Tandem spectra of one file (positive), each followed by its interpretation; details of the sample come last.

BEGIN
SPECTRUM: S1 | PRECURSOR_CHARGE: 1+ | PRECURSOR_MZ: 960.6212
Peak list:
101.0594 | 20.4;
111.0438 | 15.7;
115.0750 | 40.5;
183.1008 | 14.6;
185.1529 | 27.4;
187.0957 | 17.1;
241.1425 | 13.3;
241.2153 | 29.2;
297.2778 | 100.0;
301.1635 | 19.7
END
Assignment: By mass alone: 115.0750 C6H11O2+, 111.0438 C6H7O2+, 101.0594 C5H9O2+. RT 35.8 min.

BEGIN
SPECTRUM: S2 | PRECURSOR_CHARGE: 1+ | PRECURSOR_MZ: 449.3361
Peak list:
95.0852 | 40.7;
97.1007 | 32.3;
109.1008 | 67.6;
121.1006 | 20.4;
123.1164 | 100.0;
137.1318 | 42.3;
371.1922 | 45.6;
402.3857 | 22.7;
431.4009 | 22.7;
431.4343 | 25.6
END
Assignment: By mass alone: 137.1318 C10H17+, 123.1164 C9H15+, 121.1006 C9H13+, 109.1008 C8H13+, 97.1007 C7H13+, 95.0852 C7H11+. RT 36.0 min.

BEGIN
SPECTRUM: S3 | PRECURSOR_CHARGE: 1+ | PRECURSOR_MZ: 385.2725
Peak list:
91.0540 | 75.2 = C7H7+;
93.0697 | 77.7 = C7H9+;
95.0853 | 49.4 = C7H11+;
105.0696 | 62.5 = C8H9+;
107.0853 | 47.0 = C8H11+;
119.0851 | 70.2 = C9H11+;
131.0851 | 58.8 = C10H11+;
298.3097 | 55.8;
323.3297 | 100.0;
385.2724 | 75.5 = precursor
END
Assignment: Ion formula probably C25H37O3+. (p = 0.81). RT 36.0 min.

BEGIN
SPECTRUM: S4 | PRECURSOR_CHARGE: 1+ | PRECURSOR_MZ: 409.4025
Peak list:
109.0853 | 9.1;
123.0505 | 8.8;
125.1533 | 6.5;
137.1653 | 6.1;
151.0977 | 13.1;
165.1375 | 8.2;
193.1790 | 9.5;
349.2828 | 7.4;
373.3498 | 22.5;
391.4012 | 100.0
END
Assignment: Ion formula C27H53O2+; adduct and structure open. This scan alone may not settle the call. Much of the strong signal is not assigned to this ion. RT 36.2 min.

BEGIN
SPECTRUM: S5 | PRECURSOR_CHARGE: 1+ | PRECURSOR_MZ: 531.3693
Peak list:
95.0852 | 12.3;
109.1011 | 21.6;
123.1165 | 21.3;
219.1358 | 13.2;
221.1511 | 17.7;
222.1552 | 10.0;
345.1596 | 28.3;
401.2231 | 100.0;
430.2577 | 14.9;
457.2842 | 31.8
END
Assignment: By mass alone: 123.1165 C9H15+, 109.1011 C8H13+, 95.0852 C7H11+. RT 36.3 min.

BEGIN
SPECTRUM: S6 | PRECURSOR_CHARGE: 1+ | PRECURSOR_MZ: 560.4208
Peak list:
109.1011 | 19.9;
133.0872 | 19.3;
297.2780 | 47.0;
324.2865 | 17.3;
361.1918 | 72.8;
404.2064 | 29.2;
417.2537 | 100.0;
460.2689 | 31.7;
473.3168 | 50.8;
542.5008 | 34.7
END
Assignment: By mass alone: 109.1011 C8H13+. RT 36.4 min.

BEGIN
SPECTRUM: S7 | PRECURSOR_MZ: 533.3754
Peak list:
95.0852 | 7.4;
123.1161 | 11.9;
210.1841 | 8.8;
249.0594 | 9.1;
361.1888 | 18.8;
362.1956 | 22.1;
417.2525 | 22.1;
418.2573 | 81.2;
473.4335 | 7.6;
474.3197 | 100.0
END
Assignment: By mass alone: 123.1161 C9H15+, 95.0852 C7H11+. RT 36.7 min.

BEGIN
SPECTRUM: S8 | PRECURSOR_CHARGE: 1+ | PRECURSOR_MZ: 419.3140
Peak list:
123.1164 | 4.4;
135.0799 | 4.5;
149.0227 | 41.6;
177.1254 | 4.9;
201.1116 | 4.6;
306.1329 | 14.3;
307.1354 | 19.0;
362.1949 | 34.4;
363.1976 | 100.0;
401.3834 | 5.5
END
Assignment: Likely formula C26H42O4 ([M+H]+, ion C26H43O4+). RT 36.7 min.

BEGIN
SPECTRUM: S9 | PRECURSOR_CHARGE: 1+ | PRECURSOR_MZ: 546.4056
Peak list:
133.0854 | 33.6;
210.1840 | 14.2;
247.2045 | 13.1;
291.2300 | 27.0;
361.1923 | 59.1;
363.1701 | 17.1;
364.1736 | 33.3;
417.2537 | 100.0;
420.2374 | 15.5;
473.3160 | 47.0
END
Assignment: By mass alone: 133.0854 C6H13O3+. RT 36.8 min.

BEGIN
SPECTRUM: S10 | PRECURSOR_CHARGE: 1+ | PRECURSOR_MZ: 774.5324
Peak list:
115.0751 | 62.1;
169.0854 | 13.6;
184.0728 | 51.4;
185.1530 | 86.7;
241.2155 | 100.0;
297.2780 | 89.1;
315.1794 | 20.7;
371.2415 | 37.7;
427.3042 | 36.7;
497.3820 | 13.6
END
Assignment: By mass alone: 115.0751 C6H11O2+. RT 36.9 min.

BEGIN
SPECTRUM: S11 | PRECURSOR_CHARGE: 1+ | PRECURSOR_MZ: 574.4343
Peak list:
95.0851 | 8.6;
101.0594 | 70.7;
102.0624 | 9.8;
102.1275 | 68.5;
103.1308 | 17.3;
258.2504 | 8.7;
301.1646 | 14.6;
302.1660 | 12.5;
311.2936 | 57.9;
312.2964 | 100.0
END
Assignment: By mass alone: 102.1275 C6H16N+, 101.0594 C5H9O2+, 95.0851 C7H11+. RT 37.0 min.

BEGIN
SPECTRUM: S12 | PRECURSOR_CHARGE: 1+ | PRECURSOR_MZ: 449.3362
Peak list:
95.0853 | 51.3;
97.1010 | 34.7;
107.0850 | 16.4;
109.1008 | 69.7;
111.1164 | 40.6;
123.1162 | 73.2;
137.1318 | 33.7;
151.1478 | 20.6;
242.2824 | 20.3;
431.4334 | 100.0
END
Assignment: By mass alone: 151.1478 C11H19+, 137.1318 C10H17+, 123.1162 C9H15+, 111.1164 C8H15+, 109.1008 C8H13+, 107.0850 C8H11+, 97.1010 C7H13+, 95.0853 C7H11+. RT 37.3 min.

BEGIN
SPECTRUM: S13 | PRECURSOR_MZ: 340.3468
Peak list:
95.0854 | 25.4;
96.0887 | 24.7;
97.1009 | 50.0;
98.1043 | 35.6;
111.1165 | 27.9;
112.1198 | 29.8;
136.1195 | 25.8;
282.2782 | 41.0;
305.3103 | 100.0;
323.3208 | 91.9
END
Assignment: Ion formula probably C22H44NO+. The selected precursor is its M+2 isotope peak. RT 37.4 min.

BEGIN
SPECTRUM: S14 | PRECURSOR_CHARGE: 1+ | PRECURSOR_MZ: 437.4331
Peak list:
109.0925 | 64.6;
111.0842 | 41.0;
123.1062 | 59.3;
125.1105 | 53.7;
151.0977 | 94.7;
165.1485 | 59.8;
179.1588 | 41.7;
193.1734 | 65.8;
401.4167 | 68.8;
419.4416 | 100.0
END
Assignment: Ion formula C29H57O2+; adduct and structure open. This scan alone may not settle the call. Much of the strong signal is not assigned to this ion. RT 37.5 min.

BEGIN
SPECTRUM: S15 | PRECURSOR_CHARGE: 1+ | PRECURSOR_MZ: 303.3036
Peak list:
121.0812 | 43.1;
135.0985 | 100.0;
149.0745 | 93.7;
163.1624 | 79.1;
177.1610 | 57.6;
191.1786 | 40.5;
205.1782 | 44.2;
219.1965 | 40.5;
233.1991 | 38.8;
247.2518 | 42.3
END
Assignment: Ion formula C22H39+; adduct and structure open. This scan alone may not settle the call. Much of the strong signal is not assigned to this ion. RT 37.5 min.

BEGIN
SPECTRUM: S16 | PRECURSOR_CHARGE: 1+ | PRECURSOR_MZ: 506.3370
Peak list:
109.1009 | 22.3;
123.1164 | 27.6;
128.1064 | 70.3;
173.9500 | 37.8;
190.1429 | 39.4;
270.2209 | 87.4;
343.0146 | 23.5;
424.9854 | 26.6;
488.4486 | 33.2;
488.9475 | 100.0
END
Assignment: Ion formula probably C29H49NO4P+. Another ion of the same compound would help confirm this. RT 37.6 min.

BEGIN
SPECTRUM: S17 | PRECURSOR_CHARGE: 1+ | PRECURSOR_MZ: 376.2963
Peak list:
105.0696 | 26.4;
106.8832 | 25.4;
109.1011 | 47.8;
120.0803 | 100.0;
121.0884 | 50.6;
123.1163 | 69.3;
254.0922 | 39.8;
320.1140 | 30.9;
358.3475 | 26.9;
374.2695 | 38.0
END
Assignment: By mass alone: 123.1163 C9H15+, 120.0803 C8H10N+, 109.1011 C8H13+, 105.0696 C8H9+. Ranked ion formulas (unconfirmed): C20H43NO3P+ 0.09. RT 37.6 min.

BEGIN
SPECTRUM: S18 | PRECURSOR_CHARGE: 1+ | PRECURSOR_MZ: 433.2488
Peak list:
98.9839 | 100.0 = H4O4P+;
109.1009 | 3.4;
123.1164 | 3.2;
208.9523 | 15.0;
210.9492 | 18.1;
265.0614 | 6.9 = C13H14O4P+ loss of C12H24;
321.1239 | 47.3 = C17H22O4P+ loss of C8H16;
377.1862 | 98.9 = C21H30O4P+ loss of C4H8
END
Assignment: Ion formula probably C25H38O4P+. This scan alone may not settle the call. (p = 0.61). RT 37.7 min.

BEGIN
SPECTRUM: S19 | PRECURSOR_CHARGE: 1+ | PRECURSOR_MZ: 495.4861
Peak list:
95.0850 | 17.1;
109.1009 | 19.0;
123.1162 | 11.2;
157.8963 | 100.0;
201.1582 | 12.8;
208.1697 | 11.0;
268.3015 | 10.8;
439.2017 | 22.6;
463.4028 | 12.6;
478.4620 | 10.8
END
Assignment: Ion formula C31H63N2O2+; adduct and structure open. This scan alone may not settle the call. RT 37.7 min.

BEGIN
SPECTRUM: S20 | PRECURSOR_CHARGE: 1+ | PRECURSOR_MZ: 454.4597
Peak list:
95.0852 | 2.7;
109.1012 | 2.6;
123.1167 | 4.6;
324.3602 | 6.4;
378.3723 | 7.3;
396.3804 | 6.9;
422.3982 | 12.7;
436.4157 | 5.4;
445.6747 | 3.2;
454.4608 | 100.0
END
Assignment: Ion formula probably C29H60NO2+. This scan alone may not settle the call. RT 37.7 min.

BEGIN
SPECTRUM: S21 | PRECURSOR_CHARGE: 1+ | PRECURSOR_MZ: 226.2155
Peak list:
100.1118 | 13.5 = C6H14N+ loss of C8H14O;
123.1164 | 3.5 = C9H15+ loss of C5H13NO;
128.1066 | 1.1 = C7H14NO+ loss of C7H14;
141.1268 | 4.3 = C9H17O+ loss of C5H11N;
150.1271 | 3.0;
166.1584 | 1.6 = C11H20N+ loss of C3H8O;
167.1536 | 14.5;
191.1789 | 2.0 = C14H23+ loss of H2O + NH3;
209.1891 | 1.4 = C14H25O+ loss of NH3;
226.2157 | 100.0 = precursor
END
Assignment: Ion formula probably C14H28NO+. This spectrum alone may not be enough to confirm it. (p = 0.84). RT 37.8 min.

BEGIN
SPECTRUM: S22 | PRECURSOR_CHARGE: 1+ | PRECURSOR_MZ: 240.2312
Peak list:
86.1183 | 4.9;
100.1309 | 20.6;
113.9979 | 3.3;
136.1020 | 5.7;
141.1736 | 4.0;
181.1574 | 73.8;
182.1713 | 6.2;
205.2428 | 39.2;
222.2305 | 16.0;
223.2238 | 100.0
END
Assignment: Ion formula probably C15H30NO+. Much of the strong signal is not assigned to this ion. RT 37.8 min.

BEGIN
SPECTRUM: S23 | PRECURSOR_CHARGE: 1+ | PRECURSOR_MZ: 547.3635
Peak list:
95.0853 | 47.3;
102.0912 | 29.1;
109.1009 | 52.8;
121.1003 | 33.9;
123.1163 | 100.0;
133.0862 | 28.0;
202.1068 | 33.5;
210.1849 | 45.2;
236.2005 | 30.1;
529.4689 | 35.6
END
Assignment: By mass alone: 133.0862 C6H13O3+, 123.1163 C9H15+, 121.1003 C9H13+, 109.1009 C8H13+, 102.0912 C5H12NO+, 95.0853 C7H11+. RT 37.8 min.

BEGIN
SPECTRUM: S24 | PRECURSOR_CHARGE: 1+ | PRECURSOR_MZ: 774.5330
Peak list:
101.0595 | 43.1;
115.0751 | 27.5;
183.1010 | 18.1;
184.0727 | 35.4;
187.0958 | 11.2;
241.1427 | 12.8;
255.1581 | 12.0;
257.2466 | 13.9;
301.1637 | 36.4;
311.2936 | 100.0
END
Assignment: By mass alone: 115.0751 C6H11O2+, 101.0595 C5H9O2+. RT 37.9 min.

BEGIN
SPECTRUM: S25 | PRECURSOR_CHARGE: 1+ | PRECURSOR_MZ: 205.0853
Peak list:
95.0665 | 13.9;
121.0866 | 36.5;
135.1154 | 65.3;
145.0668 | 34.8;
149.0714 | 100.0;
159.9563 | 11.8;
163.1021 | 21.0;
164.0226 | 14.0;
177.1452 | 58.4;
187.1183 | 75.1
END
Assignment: Ion formula C12H13O3+; adduct and structure open. This scan alone may not settle the call. Much of the strong signal is not assigned to this ion. RT 38.0 min.

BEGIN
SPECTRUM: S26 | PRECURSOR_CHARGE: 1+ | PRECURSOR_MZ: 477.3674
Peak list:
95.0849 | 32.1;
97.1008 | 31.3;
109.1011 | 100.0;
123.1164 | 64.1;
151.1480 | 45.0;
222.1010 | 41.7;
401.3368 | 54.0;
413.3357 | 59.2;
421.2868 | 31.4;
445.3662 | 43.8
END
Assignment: By mass alone: 151.1480 C11H19+, 123.1164 C9H15+, 109.1011 C8H13+, 97.1008 C7H13+, 95.0849 C7H11+. Ranked ion formulas (unconfirmed): C28H49N2O4+ 0.30. RT 38.1 min.

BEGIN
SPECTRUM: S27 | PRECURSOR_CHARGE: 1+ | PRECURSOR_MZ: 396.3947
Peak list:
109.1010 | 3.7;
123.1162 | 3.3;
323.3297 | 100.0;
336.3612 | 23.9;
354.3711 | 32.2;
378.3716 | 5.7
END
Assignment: Ranked ion formulas (unconfirmed): C24H50N3O+ 0.18. RT 38.3 min.

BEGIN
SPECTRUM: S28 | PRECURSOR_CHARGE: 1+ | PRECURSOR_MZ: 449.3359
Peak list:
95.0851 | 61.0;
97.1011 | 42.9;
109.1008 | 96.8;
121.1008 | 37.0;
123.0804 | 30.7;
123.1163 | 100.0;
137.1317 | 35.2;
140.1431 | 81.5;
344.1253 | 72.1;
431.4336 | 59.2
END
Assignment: Ranked ion formulas (unconfirmed): C26H45N2O4+ 0.63. The first would be C26H44N2O4 as [M+H]+. Under C26H45N2O4+: peaks explained: 140.1431 C9H18N+, 137.1317 C10H17+, 123.1163 C9H15+, 123.0804 C8H11O+, 121.1008 C9H13+, 109.1008 C8H13+, 97.1011 C7H13+, 95.0851 C7H11+. RT 38.3 min.

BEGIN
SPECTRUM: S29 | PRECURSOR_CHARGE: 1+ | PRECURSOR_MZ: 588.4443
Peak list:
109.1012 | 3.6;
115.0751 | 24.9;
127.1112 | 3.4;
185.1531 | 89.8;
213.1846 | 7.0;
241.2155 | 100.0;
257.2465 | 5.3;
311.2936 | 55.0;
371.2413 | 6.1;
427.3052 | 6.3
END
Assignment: Ranked ion formulas (unconfirmed): C32H62NO8+ 0.83. Under C32H62NO8+: fragment formulas: 427.3052 C24H43O6+, 371.2413 C20H35O6+, 311.2936 C20H39O2+, 257.2465 C16H33O2+, 241.2155 C15H29O2+, 213.1846 C13H25O2+, 185.1531 C11H21O2+, 115.0751 C6H11O2+. RT 38.4 min.

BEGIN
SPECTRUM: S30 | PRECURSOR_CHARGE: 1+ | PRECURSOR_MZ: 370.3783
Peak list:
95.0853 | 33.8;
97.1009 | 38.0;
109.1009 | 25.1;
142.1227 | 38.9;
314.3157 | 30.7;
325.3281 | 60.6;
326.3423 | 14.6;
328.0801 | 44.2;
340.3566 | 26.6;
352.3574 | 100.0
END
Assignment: Mass differences fit C4H8 to 314.3157. By mass alone: 142.1227 C8H16NO+, 109.1009 C8H13+, 97.1009 C7H13+, 95.0853 C7H11+. RT 38.4 min.

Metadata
Organism or sample type: Homo sapiens
Instrument: LTQ Orbitrap Velos
Study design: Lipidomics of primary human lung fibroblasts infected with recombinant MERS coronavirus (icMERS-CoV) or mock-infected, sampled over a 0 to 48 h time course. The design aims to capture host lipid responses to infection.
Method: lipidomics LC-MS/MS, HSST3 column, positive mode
Treatment: icMERS-CoV infection
Time: 0 h
Material: primary lung fibroblasts
Study: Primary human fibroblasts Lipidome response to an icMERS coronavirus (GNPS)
